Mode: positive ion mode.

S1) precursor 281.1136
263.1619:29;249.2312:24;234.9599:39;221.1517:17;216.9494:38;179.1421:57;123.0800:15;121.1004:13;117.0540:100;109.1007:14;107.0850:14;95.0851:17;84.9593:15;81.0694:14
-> Low-mass fragments fit 123.0800 C8H11O+, 121.1004 C9H13+, 117.0540 C5H9O3+, 109.1007 C8H13+, 107.0850 C8H11+, 95.0851 C7H11+, 81.0694 C6H9+. Formula: undetermined. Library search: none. RT 490 s.

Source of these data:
Source given for the study: environmental samples
Preparation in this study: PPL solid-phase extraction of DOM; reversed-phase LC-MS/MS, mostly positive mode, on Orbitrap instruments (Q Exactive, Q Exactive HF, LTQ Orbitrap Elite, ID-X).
Method: laboratory 30
Material: algae extract
Extract: PPL solid-phase extraction
Dataset: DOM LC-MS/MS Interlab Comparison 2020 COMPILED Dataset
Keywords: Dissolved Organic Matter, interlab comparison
